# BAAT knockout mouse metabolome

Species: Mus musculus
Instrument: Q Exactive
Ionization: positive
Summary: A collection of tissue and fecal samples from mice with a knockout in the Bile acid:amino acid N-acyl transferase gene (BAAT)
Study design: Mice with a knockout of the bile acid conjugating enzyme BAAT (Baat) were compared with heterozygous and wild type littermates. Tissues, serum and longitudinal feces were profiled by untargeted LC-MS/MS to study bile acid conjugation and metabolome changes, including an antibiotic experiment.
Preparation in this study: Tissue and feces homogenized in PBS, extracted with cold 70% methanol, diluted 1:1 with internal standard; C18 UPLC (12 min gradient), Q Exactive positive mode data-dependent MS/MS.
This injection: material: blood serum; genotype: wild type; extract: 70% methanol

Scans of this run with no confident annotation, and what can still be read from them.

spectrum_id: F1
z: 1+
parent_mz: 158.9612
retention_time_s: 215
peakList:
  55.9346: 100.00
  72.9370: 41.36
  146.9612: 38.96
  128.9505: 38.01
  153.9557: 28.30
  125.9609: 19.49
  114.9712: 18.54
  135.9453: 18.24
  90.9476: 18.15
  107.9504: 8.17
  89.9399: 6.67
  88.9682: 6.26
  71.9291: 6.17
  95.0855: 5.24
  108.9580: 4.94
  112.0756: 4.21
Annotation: Likely inorganic or metal-containing ion.

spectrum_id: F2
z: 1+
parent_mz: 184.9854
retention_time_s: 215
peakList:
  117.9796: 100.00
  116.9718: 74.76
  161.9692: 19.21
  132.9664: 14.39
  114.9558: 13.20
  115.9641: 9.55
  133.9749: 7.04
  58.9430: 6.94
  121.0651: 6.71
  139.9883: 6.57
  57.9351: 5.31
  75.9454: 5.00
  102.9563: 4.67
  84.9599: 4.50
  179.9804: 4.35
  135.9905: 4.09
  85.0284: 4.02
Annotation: Likely inorganic or metal-containing ion.

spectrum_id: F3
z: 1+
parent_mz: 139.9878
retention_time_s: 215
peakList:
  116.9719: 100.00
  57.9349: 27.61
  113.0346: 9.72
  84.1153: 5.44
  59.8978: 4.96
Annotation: Likely inorganic or metal-containing ion.

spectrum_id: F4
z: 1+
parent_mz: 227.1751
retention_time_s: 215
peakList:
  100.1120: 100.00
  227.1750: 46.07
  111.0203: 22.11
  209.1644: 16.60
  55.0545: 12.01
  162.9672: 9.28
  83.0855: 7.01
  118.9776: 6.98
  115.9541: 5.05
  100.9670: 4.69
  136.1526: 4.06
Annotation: Losses from the precursor: H2O to 209.1644. Ion C12H23N2O2+, likely [M+H]+ of C12H22N2O2; structure open. This scan alone may not settle the call.
Possible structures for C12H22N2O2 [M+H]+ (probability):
- 0.39 1,8-diazacyclotetradecane-2,7-dione, O=C1CCCCC(=O)NCCCCCCN1
- 0.61 other

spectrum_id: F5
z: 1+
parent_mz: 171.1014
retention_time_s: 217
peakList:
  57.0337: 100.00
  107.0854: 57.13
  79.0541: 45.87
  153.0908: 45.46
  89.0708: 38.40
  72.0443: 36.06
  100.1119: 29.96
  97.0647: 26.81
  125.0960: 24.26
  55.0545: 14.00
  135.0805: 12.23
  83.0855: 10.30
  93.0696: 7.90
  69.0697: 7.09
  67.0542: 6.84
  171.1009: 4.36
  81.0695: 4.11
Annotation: Losses from the precursor: H2O to 153.0908, 2 H2O to 135.0805, CH2O2 to 125.0960, CH2O2 + H2O to 107.0854. Ion C9H15O3+, likely [M+H]+ of C9H14O3; structure open.
Possible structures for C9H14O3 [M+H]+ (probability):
- 0.20 5-(3-oxopentyl)oxolan-2-one, CCC(=O)CCC1CCC(=O)O1
- 0.80 other

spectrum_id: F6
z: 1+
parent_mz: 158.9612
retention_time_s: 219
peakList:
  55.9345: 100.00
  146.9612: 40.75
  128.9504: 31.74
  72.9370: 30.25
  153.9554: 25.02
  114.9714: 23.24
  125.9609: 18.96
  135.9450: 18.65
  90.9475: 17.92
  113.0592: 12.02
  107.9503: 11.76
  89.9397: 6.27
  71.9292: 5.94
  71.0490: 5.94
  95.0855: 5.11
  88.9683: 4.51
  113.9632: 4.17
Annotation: Likely inorganic or metal-containing ion.

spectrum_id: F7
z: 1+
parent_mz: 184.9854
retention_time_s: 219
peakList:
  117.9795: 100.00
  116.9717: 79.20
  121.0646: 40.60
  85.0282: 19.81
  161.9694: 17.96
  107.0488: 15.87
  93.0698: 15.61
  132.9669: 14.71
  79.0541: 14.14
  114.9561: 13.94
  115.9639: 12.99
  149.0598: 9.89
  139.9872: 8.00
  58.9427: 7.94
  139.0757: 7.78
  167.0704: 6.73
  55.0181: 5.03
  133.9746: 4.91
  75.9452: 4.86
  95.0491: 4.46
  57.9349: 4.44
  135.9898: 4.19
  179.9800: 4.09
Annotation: Likely inorganic or metal-containing ion. This scan alone may not settle the call.

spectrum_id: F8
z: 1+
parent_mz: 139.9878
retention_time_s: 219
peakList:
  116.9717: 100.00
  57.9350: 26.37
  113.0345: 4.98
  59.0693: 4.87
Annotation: Likely inorganic or metal-containing ion. This scan alone may not settle the call.
